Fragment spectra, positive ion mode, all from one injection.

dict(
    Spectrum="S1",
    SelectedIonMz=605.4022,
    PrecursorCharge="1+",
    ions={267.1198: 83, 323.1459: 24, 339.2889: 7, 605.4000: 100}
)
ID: No formula scored well. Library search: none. Eluted at 7.1 min.

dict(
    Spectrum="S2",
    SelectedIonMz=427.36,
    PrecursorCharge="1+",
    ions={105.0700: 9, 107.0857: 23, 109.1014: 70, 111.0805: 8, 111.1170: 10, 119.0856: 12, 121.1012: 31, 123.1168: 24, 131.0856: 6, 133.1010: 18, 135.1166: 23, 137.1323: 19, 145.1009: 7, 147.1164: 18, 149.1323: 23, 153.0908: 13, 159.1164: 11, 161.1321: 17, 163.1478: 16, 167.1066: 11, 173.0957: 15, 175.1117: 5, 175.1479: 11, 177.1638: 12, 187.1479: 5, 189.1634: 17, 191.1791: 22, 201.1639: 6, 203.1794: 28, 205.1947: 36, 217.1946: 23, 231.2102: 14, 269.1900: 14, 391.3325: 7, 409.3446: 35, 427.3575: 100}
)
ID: Low-mass fragments fit 163.1478 C12H19+, 161.1321 C12H17+, 159.1164 C12H15+, 149.1323 C11H17+, 147.1164 C11H15+, 145.1009 C11H13+, 137.1323 C10H17+, 135.1166 C10H15+, 133.1010 C10H13+, 131.0856 C10H11+, 123.1168 C9H15+, 119.0856 C9H11+, 111.1170 C8H15+, 111.0805 C7H11O+, 109.1014 C8H13+, 107.0857 C8H11+, 105.0700 C8H9+. No formula scored well. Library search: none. Eluted at 7.2 min.

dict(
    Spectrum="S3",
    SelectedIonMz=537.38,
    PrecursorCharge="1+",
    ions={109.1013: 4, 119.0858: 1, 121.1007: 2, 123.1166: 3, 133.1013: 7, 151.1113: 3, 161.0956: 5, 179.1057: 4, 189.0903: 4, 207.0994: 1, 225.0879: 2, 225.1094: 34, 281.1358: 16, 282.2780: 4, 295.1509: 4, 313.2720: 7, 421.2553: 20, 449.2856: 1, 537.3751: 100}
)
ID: Low-mass fragments fit 133.1013 C10H13+, 123.1166 C9H15+, 109.1013 C8H13+. No formula scored well. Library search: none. Eluted at 7.1 min.

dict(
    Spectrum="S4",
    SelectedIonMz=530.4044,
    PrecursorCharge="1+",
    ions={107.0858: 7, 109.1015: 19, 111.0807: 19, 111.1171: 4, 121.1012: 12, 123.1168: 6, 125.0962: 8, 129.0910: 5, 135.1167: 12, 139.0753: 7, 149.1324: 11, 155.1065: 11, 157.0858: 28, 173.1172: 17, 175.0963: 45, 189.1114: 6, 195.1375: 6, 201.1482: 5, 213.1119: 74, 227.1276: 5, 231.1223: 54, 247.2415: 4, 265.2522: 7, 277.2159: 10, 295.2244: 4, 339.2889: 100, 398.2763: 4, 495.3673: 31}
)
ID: Low-mass fragments fit 173.1172 C9H17O3+, 157.0858 C8H13O3+, 155.1065 C9H15O2+, 149.1324 C11H17+, 135.1167 C10H15+, 129.0910 C7H13O2+, 125.0962 C8H13O+, 123.1168 C9H15+, 111.0807 C7H11O+, 109.1015 C8H13+, 107.0858 C8H11+. No formula scored well. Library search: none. Eluted at 7.0 min.

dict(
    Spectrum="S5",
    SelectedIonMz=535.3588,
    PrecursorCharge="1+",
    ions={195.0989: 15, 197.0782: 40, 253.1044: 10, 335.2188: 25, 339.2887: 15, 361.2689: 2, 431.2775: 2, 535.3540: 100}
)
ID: No formula scored well. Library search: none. Eluted at 7.0 min.

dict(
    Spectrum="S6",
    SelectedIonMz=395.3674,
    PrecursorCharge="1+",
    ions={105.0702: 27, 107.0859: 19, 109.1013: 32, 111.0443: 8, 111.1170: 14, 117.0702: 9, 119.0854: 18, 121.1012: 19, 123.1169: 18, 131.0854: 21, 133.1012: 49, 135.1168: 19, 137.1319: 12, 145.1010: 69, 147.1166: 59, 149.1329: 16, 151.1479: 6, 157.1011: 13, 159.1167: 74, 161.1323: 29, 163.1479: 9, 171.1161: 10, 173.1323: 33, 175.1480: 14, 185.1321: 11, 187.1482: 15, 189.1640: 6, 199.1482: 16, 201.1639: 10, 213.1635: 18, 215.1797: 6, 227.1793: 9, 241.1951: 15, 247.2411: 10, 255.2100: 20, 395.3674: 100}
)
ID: Low-mass fragments fit 173.1323 C13H17+, 171.1161 C13H15+, 163.1479 C12H19+, 161.1323 C12H17+, 159.1167 C12H15+, 157.1011 C12H13+, 151.1479 C11H19+, 149.1329 C11H17+, 147.1166 C11H15+, 145.1010 C11H13+, 137.1319 C10H17+, 135.1168 C10H15+, 133.1012 C10H13+, 131.0854 C10H11+, 123.1169 C9H15+, 119.0854 C9H11+, 117.0702 C9H9+, 111.1170 C8H15+, 111.0443 C6H7O2+, 109.1013 C8H13+, 107.0859 C8H11+, 105.0702 C8H9+. No formula scored well. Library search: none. Eluted at 7.2 min.

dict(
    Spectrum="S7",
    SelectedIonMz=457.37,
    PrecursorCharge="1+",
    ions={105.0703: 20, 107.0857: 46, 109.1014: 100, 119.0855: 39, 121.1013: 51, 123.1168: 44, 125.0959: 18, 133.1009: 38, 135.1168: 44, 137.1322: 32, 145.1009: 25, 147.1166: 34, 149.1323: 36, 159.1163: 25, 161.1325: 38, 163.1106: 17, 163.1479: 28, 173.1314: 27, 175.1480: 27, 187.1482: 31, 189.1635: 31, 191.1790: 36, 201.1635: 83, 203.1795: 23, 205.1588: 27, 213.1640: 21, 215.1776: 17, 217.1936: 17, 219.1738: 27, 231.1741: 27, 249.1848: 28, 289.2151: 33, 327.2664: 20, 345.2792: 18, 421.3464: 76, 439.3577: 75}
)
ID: Low-mass fragments fit 163.1479 C12H19+, 161.1325 C12H17+, 159.1163 C12H15+, 149.1323 C11H17+, 147.1166 C11H15+, 145.1009 C11H13+, 137.1322 C10H17+, 135.1168 C10H15+, 133.1009 C10H13+, 125.0959 C8H13O+, 123.1168 C9H15+, 119.0855 C9H11+, 109.1014 C8H13+, 107.0857 C8H11+, 105.0703 C8H9+. No formula scored well. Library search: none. Eluted at 7.1 min.

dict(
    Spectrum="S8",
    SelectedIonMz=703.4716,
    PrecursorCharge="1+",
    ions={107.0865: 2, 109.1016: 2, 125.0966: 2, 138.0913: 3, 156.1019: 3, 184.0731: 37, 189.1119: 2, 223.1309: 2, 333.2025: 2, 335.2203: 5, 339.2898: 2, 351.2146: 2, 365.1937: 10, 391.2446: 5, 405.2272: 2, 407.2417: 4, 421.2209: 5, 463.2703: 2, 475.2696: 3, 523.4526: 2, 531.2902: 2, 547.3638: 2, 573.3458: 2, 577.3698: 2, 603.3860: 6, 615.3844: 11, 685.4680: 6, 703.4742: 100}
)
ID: Low-mass fragments fit 156.1019 C8H14NO2+, 138.0913 C8H12NO+. No formula scored well. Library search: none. Eluted at 7.1 min.

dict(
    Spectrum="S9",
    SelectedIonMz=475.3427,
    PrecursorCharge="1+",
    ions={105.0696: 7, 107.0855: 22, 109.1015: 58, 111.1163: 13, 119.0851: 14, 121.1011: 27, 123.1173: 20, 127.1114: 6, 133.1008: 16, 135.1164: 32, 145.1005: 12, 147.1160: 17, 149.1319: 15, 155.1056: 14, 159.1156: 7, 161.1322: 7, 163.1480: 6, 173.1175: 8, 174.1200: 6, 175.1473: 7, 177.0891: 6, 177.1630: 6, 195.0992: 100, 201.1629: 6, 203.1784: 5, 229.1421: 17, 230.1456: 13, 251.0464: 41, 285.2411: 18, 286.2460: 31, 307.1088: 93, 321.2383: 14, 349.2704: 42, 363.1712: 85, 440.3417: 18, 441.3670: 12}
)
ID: Low-mass fragments fit 173.1175 C9H17O3+, 163.1480 C12H19+, 161.1322 C12H17+, 149.1319 C11H17+, 145.1005 C11H13+, 135.1164 C10H15+, 133.1008 C10H13+, 127.1114 C8H15O+, 123.1173 C9H15+, 119.0851 C9H11+, 111.1163 C8H15+, 109.1015 C8H13+, 107.0855 C8H11+, 105.0696 C8H9+. No formula scored well. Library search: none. Eluted at 7.1 min.

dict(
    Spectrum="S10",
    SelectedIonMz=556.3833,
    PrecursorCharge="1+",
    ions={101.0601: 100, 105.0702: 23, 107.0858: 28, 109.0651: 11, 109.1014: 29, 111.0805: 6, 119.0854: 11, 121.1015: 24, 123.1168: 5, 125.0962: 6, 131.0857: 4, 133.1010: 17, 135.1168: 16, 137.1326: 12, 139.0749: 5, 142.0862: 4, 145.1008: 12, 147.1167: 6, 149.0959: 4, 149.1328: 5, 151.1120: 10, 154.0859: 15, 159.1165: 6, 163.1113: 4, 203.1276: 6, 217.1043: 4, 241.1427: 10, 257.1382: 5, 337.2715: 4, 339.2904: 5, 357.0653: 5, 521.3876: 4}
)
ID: Low-mass fragments fit 159.1165 C12H15+, 154.0859 C8H12NO2+, 151.1120 C10H15O+, 147.1167 C11H15+, 145.1008 C11H13+, 137.1326 C10H17+, 135.1168 C10H15+, 133.1010 C10H13+, 125.0962 C8H13O+, 119.0854 C9H11+, 111.0805 C7H11O+, 109.1014 C8H13+, 109.0651 C7H9O+, 107.0858 C8H11+, 105.0702 C8H9+, 101.0601 C5H9O2+. No formula scored well. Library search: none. Eluted at 7.0 min.

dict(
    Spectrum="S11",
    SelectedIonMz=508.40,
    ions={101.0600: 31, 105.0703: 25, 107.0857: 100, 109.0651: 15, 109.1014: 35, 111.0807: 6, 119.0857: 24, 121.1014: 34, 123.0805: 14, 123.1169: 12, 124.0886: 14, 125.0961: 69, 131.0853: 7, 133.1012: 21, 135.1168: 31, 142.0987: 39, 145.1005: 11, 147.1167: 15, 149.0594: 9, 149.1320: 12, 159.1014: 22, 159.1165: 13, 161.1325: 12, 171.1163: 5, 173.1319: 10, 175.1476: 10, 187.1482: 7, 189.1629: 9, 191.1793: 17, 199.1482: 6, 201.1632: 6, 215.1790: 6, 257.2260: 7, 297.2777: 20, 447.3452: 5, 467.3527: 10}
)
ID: Low-mass fragments fit 173.1319 C13H17+, 171.1163 C13H15+, 161.1325 C12H17+, 159.1165 C12H15+, 159.1014 C8H15O3+, 149.1320 C11H17+, 147.1167 C11H15+, 145.1005 C11H13+, 135.1168 C10H15+, 133.1012 C10H13+, 131.0853 C10H11+, 125.0961 C8H13O+, 123.1169 C9H15+, 123.0805 C8H11O+, 119.0857 C9H11+, 111.0807 C7H11O+, 109.1014 C8H13+, 109.0651 C7H9O+, 107.0857 C8H11+, 105.0703 C8H9+, 101.0600 C5H9O2+. No formula scored well. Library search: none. Eluted at 7.2 min.

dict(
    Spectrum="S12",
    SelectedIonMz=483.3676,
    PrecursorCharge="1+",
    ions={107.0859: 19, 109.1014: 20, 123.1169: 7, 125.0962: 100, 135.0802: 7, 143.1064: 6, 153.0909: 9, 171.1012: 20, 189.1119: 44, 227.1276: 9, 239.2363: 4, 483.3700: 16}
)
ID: Low-mass fragments fit 143.1064 C8H15O2+, 135.0802 C9H11O+, 125.0962 C8H13O+, 123.1169 C9H15+, 109.1014 C8H13+, 107.0859 C8H11+. No formula scored well. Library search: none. Eluted at 7.2 min.

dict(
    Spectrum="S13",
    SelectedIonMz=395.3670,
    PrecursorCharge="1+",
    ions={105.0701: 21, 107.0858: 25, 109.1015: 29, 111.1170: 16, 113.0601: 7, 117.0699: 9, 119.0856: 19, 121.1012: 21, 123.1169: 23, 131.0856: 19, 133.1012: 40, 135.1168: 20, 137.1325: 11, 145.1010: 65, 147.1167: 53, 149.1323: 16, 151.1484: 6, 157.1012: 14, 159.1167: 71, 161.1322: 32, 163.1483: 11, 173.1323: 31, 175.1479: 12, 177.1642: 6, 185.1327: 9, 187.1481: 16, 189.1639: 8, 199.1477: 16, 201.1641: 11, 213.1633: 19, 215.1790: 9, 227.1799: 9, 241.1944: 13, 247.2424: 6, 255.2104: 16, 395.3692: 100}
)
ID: Low-mass fragments fit 173.1323 C13H17+, 163.1483 C12H19+, 161.1322 C12H17+, 159.1167 C12H15+, 157.1012 C12H13+, 151.1484 C11H19+, 149.1323 C11H17+, 147.1167 C11H15+, 145.1010 C11H13+, 137.1325 C10H17+, 135.1168 C10H15+, 133.1012 C10H13+, 131.0856 C10H11+, 123.1169 C9H15+, 119.0856 C9H11+, 117.0699 C9H9+, 113.0601 C6H9O2+, 111.1170 C8H15+, 109.1015 C8H13+, 107.0858 C8H11+, 105.0701 C8H9+. No formula scored well. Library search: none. Eluted at 7.0 min.

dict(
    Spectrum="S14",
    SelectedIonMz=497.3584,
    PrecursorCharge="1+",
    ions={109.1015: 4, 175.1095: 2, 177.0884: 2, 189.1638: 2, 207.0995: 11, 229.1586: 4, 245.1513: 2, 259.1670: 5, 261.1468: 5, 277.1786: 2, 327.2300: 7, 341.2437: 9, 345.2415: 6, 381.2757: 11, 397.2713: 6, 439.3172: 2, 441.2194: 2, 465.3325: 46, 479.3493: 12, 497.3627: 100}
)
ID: Low-mass fragments fit 109.1015 C8H13+. No formula scored well. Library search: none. Eluted at 7.0 min.

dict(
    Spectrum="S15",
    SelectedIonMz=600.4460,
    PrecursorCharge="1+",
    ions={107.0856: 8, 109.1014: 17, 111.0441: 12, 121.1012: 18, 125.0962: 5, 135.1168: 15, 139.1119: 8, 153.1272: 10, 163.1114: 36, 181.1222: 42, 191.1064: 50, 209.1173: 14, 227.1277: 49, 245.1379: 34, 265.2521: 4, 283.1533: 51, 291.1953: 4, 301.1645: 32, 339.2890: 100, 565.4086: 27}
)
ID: Low-mass fragments fit 153.1272 C10H17O+, 139.1119 C9H15O+, 135.1168 C10H15+, 125.0962 C8H13O+, 111.0441 C6H7O2+, 109.1014 C8H13+, 107.0856 C8H11+. No formula scored well. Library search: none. Eluted at 7.2 min.

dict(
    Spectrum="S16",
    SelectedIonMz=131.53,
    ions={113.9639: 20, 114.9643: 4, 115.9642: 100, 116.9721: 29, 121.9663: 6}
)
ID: Likely inorganic or metal-containing ion. Estimated probability 0.80. Eluted at 7.2 min.

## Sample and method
Organisms in the study include: Homo sapiens, Felis catus
Instrument: qExactive
Method: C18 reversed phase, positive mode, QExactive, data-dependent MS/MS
Extract: 70% methanol swab extract
Study: Fermentation Festival Samples GNPS
Keywords: Fermentation
